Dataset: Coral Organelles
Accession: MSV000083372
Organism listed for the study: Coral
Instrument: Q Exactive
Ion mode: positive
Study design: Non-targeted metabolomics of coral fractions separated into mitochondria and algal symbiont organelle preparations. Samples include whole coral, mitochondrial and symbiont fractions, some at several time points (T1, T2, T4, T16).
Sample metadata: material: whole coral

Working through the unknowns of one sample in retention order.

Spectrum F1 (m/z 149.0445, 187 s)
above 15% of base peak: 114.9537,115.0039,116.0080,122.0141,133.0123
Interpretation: Likely formula C5H8O5 ([M+H]+, ion C5H9O5+).

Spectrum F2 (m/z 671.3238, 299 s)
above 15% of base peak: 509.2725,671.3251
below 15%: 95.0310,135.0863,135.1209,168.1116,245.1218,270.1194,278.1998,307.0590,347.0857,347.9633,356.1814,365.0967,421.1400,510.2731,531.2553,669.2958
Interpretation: Tentative composition C31H52NaO14+. A better scan would help confirm this.

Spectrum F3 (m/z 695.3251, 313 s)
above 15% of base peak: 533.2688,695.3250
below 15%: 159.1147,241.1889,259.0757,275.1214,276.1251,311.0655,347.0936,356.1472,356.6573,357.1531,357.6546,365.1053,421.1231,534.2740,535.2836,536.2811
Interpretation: Tentative composition C33H52NaO14+. A better scan would help confirm this.

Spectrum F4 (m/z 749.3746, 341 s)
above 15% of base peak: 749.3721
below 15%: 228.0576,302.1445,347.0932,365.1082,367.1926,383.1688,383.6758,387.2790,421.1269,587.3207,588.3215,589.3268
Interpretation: Tentative composition C37H58NaO14+.
Peak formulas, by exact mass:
- 365.1082 C14H21O11+
- 383.1688 C17H28NaO8+
- 587.3207 C31H48NaO9+
- 749.3721 C37H58NaO14+ (precursor)

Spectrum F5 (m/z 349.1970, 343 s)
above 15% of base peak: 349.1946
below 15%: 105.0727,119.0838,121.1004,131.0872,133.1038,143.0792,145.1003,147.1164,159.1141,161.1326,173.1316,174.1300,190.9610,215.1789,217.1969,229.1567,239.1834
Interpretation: Low-mass fragments fit 161.1326 C12H17+, 147.1164 C11H15+. No formula scored well. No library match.

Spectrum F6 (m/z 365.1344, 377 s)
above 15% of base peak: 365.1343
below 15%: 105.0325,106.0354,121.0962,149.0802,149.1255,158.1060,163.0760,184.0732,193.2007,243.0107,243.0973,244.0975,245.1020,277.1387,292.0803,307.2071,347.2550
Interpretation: Tentative composition C20H22NaO5+. This ion alone may not settle the call.

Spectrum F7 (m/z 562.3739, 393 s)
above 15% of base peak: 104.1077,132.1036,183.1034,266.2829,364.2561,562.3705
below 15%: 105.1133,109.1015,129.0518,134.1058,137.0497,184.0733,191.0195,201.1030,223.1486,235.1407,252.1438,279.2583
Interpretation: Low-mass fragments fit 109.1015 C8H13+, 104.1077 C5H14NO+. Possible markers: 104.1077 (choline). No formula scored well. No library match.

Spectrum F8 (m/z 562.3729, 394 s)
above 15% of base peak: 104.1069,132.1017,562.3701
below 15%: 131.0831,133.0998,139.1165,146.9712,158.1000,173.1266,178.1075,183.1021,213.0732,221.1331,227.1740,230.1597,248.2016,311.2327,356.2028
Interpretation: Low-mass fragments fit 132.1017 C6H14NO2+, 104.1069 C5H14NO+. Possible markers: 104.1069 (choline). No formula scored well. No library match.

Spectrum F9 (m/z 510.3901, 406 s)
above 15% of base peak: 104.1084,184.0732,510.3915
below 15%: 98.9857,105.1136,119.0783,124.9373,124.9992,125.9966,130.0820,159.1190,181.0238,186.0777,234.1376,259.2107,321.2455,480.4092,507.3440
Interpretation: Ion formula C26H57NO6P+; adduct and structure open. Class: Glycerophospholipids. A better scan would help confirm this.
Peak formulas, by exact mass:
- 124.9992 C2H6O4P+
- 184.0732 C5H15NO4P+
- 510.3915 C26H57NO6P+ (precursor)

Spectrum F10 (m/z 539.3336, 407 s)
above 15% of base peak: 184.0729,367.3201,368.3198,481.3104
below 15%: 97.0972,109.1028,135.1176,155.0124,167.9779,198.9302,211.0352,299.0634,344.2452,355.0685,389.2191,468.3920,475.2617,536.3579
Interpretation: Probably LPG 20:1, C26H51O9P, as [M+H]+.
Peak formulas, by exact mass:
- 135.1176 C10H15+
- 184.0729 C9H12O4+•
- 367.3201 C23H43O3+

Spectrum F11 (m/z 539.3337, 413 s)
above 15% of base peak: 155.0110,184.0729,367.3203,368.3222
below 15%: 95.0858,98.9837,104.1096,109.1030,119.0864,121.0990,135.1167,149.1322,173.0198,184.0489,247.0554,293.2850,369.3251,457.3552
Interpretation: A weak lead: LPG 20:1, C26H51O9P, [M+H]+.
Peak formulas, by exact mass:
- 95.0858 C7H11+
- 135.1167 C10H15+
- 149.1322 C11H17+
- 155.0110 C3H8O5P+
- 184.0729 C9H12O4+•
- 293.2850 C20H37O+
- 367.3203 C23H43O3+

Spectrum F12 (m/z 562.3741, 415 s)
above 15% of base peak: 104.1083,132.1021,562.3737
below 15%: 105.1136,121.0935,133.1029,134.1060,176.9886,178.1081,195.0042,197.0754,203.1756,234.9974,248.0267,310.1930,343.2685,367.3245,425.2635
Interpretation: Ion formula C32H52NO7+; adduct and structure open. A better scan would help confirm this.

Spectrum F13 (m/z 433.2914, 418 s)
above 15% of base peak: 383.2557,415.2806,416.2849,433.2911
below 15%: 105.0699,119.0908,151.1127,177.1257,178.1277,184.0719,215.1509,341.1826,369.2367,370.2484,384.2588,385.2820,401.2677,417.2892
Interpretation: Losses from the precursor: H2O to 415.2806. Formula candidates: C21H41N2O7+, score 0.86. Top candidate: [M+H]+ of C21H40N2O7. Under C21H41N2O7+: peaks explained: 415.2806 C21H39N2O6+, 383.2557 C20H35N2O5+. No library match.

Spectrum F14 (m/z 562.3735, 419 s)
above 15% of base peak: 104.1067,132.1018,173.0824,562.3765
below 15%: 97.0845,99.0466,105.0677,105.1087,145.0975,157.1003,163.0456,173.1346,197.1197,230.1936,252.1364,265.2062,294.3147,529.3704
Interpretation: Likely LDGCC 22:6, CCC=CCC=CCC=CCC=CCC=CCC=CCCC(=O)OCC(O)COC(OCC[N+](C)(C)C)C(=O)[O-] or a close isomer (C32H51NO7, [M+H]+).
Peak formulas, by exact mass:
- 104.1067 C5H14NO+
- 132.1018 C6H14NO2+
- 294.3147 C20H40N+
- 562.3765 C32H52NO7+ (precursor)

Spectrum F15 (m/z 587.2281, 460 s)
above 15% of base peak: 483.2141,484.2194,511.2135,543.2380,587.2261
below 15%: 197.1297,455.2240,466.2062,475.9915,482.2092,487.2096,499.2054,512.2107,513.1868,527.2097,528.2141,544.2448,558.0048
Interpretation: Losses from the precursor: CO2 to 543.2380. No formula scored well. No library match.

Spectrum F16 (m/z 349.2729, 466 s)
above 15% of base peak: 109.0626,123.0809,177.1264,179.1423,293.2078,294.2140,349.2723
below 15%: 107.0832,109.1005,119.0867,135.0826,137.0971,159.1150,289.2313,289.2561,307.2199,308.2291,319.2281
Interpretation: Ion formula C22H37O3+; adduct and structure open. A better scan would help confirm this.

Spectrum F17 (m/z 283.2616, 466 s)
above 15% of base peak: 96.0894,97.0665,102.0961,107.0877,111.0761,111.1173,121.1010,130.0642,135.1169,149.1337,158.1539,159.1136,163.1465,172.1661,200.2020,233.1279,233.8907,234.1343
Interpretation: Low-mass fragments fit 111.1173 C8H15+. No formula scored well. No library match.

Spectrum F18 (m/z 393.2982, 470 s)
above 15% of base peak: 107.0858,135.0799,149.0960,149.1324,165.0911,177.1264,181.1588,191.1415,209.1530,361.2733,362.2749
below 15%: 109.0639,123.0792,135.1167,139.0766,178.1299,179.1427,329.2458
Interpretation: Ion formula C24H41O4+; adduct and structure open.
Peak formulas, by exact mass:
- 107.0858 C8H11+
- 135.0799 C9H11O+
- 135.1167 C10H15+
- 149.0960 C10H13O+
- 149.1324 C11H17+
- 165.0911 C10H13O2+
- 179.1427 C12H19O+
- 181.1588 C12H21O+
- 209.1530 C13H21O2+
- 361.2733 C23H37O3+

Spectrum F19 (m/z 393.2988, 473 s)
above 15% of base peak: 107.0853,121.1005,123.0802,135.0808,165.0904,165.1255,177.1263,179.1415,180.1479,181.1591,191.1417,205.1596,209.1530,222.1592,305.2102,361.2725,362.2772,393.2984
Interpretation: Ion formula C24H41O4+; adduct and structure open. A better scan would help confirm this.

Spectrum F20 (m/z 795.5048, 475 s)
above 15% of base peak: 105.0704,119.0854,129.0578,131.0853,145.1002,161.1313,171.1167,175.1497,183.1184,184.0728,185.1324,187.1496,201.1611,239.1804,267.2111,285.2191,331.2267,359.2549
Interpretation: Low-mass fragments fit 171.1167 C13H15+, 131.0853 C10H11+, 119.0854 C9H11+, 105.0704 C8H9+. No formula scored well. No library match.

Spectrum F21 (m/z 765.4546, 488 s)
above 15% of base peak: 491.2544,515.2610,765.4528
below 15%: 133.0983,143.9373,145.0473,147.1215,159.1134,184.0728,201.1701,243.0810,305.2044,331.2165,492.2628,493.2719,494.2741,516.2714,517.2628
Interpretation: Low-mass fragments fit 159.1134 C7H15N2O2+. No formula scored well. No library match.

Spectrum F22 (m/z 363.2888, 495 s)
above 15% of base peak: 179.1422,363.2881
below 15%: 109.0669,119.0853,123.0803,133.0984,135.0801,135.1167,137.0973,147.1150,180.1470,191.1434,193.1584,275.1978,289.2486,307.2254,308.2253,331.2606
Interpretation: Likely formula C23H38O3 ([M+H]+, ion C23H39O3+). A better scan would help confirm this.
Possible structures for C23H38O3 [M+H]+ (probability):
- methyl 11-(3,4-dimethyl-5-pentylfuran-2-yl)undec-10-enoate, CCCCCc1oc(C=CCCCCCCCCC(=O)OC)c(C)c1C 45%
- not listed 55%
Peak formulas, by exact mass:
- 123.0803 C8H11O+
- 179.1422 C12H19O+
- 363.2881 C23H39O3+ (precursor)

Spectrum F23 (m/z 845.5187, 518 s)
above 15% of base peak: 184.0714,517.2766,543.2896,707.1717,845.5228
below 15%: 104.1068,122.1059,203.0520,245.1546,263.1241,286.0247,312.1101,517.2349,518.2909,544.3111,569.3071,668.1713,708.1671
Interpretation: Low-mass fragments fit 104.1068 C5H14NO+. Possible markers: 104.1068 (choline). No formula scored well. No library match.

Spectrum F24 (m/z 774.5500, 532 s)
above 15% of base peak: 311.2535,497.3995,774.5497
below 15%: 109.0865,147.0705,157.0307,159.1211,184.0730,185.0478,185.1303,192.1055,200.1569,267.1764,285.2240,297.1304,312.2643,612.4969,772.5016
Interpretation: Tentative composition C43H77NNaO9+. A better scan would help confirm this.

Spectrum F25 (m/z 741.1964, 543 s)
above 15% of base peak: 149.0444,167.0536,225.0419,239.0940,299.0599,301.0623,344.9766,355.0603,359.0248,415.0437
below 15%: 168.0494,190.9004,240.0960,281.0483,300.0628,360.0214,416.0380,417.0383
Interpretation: No formula scored well. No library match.
